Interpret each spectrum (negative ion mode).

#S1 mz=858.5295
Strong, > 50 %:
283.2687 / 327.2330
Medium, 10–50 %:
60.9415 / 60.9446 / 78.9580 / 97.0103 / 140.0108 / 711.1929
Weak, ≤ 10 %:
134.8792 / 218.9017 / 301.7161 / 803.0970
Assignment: The ion is C46H78NNaO10P-. Another ion of the same compound would help confirm this. Some main peaks are unassigned, so the spectrum may be mixed. Observed at 10.6 min.

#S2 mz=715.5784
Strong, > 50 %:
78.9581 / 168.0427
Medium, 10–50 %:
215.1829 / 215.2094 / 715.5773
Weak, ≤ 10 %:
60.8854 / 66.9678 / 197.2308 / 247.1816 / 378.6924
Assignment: Ion formula probably C40H80N2O6P-. Observed at 10.8 min.

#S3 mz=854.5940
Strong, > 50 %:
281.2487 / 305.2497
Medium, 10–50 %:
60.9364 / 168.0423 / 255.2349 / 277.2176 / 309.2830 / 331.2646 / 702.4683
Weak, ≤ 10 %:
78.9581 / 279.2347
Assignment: C47H85NO10P-; most likely C45H82NO8P as [M+CH3COO]-. No structure assigned. Another ion of the same compound would help confirm this. (p = 0.71). Observed at 10.3 min.
Assigned peaks: 331.2646: C22H35O2-; 305.2497: C20H33O2-; 281.2487: C18H33O2-; 279.2347: C18H31O2-; 277.2176: C18H29O2-; 255.2349: C16H31O2-

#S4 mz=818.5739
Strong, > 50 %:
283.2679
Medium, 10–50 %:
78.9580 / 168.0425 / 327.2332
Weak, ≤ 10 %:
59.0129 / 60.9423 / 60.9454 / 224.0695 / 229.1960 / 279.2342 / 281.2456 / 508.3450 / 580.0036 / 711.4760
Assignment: The ion is C47H81NO8P-. Some main peaks are unassigned, so the spectrum may be mixed. Observed at 10.4 min.

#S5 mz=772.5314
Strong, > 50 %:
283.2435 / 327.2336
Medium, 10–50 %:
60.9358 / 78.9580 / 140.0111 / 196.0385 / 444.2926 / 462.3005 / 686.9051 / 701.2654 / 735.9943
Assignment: Ion formula probably C45H75NO7P-. Another ion of the same compound would help confirm this. (p = 0.69). Observed at 10.3 min.
Assigned peaks: 462.3005: C23H45NO6P-; 327.2336: C22H31O2-; 283.2435: C21H31-; 196.0385: C5H11NO5P-; 140.0111: C6H4O4-•

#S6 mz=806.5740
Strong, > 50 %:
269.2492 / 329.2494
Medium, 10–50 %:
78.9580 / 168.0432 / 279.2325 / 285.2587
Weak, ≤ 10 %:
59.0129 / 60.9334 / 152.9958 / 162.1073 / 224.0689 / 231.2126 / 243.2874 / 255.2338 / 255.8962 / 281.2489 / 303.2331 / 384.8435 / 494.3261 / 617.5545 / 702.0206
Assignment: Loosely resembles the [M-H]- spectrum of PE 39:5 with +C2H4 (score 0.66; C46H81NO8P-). Observed at 10.4 min.

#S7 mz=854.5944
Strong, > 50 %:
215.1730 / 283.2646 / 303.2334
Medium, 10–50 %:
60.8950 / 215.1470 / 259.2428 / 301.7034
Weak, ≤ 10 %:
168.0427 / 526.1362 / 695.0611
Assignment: The ion is C47H85NO10P-. Class: Glycerophospholipids. This scan alone may not settle the call. (p = 0.98). Observed at 10.7 min.
Assigned peaks: 303.2334: C20H31O2-; 283.2646: C18H35O2-

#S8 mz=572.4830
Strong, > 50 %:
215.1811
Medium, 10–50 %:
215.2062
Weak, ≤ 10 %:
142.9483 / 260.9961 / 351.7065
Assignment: Tentatively the lipid Cer 34:1;O2 (C34H67NO3, [M+Cl]-). Another ion of the same compound would help confirm this. (p = 0.56). Observed at 10.8 min.
Assigned peaks: 215.1811: C16H23-

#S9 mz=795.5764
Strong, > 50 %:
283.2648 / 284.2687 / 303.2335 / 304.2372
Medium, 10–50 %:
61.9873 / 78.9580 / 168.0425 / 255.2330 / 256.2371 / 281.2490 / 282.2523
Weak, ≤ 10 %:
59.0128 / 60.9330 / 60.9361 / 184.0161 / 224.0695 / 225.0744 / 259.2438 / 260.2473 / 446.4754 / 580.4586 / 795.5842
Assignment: The ion is C45H81NO8P-. Class: Glycerophospholipids. The selected precursor is its M+1 isotope peak. (p = 0.97). Observed at 10.7 min.

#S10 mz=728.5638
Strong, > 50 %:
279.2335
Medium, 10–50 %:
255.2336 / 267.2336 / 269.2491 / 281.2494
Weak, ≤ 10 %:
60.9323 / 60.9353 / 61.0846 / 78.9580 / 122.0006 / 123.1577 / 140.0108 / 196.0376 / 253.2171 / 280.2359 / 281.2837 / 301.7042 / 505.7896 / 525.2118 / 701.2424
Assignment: C41H79NO7P-; most likely C41H80NO7P as [M-H]-. No structure assigned. Class: Glycerophospholipids. This scan alone may not settle the call. (p = 0.90) The spectrum may be mixed. Observed at 10.5 min.
Assigned peaks: 281.2494: C18H33O2-; 279.2335: C18H31O2-; 269.2491: C17H33O2-; 267.2336: C17H31O2-; 255.2336: C16H31O2-

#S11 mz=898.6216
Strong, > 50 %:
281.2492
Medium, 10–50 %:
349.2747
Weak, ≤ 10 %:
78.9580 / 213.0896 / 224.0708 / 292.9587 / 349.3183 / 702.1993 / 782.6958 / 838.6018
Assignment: Ion formula probably C49H89NO11P-. Another ion of the same compound would help confirm this. (p = 0.53). Observed at 10.5 min.
Assigned peaks: 838.6018: C47H85NO9P- loss of C2H4O2; 349.2747: C22H37O3-; 281.2492: C18H33O2-

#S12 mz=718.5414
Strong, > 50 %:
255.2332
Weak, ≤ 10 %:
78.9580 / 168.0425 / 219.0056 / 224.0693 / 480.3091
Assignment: Likely the lipid PE 34:0 (C39H78NO8P, [M-H]-). (p = 0.89). Observed at 10.7 min.
Assigned peaks: 255.2332: C16H31O2-

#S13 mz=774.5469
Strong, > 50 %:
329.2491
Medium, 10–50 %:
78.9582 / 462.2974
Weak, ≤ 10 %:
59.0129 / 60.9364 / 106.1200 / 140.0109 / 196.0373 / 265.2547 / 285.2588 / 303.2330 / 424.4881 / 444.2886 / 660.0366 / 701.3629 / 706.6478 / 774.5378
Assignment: Likely the lipid PE O-40:7 (C45H78NO7P, [M-H]-). This scan alone may not settle the call. (p = 0.85). Observed at 10.5 min.
Assigned peaks: 444.2886: C23H43NO5P-; 329.2491: C22H33O2-; 303.2330: C20H31O2-; 285.2588: C21H33-

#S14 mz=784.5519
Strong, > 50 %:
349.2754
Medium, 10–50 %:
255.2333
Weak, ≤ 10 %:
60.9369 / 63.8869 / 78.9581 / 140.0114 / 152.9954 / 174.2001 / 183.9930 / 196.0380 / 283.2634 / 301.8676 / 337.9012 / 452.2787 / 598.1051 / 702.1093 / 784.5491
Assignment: Tentatively the lipid PE 38:3;O (C43H80NO9P, [M-H]-). (p = 0.54). Observed at 10.7 min.
Assigned peaks: 784.5491: C43H79NO9P- (precursor); 349.2754: C22H37O3-; 255.2333: C16H31O2-

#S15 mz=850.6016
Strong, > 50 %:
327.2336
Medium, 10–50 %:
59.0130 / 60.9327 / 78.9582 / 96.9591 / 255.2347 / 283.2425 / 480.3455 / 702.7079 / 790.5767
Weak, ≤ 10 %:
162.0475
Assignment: Ion formula probably C48H85NO9P-. Observed at 10.5 min.
Assigned peaks: 790.5767: C46H81NO7P- loss of C2H4O2; 480.3455: C28H48O6-•; 327.2336: C22H31O2-; 255.2347: C16H31O2-

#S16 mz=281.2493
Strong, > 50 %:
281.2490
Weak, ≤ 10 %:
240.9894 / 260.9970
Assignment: The ion is C18H33O2-. Possibly formed in the source. Observed at 10.7 min.

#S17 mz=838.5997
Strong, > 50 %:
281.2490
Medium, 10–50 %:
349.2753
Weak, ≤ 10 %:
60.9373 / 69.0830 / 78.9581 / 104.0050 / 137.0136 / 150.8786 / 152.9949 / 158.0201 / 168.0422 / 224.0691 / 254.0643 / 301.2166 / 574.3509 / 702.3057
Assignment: C47H85NO9P-; most likely C46H84NO7P as [M+HCOO]-. No structure assigned. Class: Glycerophospholipids. This scan alone may not settle the call. (p = 0.88). Observed at 10.6 min.
Assigned peaks: 349.2753: C22H37O3-; 281.2490: C18H33O2-

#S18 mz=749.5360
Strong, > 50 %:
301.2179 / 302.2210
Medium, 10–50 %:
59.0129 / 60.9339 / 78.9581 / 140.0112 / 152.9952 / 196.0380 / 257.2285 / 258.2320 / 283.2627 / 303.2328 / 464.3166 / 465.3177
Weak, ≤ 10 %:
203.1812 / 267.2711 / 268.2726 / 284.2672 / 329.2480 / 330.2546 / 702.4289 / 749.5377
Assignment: Likely the lipid PE O-38:6 (C43H76NO7P, [M-H]-). The selected precursor is its M+1 isotope peak. (p = 0.90). Observed at 10.7 min.

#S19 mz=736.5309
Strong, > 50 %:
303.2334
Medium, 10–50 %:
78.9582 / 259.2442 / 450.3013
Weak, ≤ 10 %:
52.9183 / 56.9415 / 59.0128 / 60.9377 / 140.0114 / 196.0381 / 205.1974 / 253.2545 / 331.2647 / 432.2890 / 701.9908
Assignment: Ion formula probably C42H75NO7P-. Observed at 10.7 min.
Assigned peaks: 450.3013: C22H45NO6P-; 432.2890: C22H43NO5P-; 303.2334: C20H31O2-; 259.2442: C19H31-; 253.2545: C17H33O-; 196.0381: C5H11NO5P-; 140.0114: C2H7NO4P-

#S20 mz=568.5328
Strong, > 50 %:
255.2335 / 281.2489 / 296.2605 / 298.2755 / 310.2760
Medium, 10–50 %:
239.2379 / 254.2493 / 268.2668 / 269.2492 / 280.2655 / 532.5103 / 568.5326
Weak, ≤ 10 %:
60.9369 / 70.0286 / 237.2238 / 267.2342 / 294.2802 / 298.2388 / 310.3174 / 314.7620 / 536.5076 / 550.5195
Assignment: C35H70NO4-; most likely C35H71NO4 as [M-H]-. No structure assigned. Class: Sphingolipids. (p = 0.97). Observed at 10.5 min.
Assigned peaks: 568.5326: C35H70NO4- (precursor); 532.5103: C35H66NO2- loss of 2 H2O; 310.2760: C19H36NO2-; 298.2755: C18H36NO2-; 296.2605: C18H34NO2-; 294.2802: C19H36NO-; 281.2489: C18H33O2-; 280.2655: C18H34NO-; 269.2492: C17H33O2-; 268.2668: C17H34NO-; 267.2342: C17H31O2-; 255.2335: C16H31O2-; 254.2493: C16H32NO-; 237.2238: C16H29O-

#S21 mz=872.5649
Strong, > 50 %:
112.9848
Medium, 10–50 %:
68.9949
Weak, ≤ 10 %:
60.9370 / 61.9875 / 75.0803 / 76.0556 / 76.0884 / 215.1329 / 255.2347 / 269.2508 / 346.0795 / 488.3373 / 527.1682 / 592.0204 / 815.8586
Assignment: The ion is C44H84NNaO12P-. Another ion of the same compound would help confirm this. Observed at 10.7 min.

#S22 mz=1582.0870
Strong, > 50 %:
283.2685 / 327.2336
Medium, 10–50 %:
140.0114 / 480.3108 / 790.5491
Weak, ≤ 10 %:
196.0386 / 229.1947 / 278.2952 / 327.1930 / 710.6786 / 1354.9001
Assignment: The ion is C90H155N2O16P2-. Another ion of the same compound would help confirm this. Some main peaks are unassigned, so the spectrum may be mixed. Observed at 10.6 min.

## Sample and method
Species: Danio rerio
Acquired on: Thermo Q Exactive HF-X Orbitrap
Study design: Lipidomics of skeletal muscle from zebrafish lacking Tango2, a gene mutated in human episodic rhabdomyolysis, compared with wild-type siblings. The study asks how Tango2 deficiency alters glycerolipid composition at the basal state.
Time: 4 weeks
Method: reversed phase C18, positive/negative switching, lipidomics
Genotype: wild type
Material: muscle
Sample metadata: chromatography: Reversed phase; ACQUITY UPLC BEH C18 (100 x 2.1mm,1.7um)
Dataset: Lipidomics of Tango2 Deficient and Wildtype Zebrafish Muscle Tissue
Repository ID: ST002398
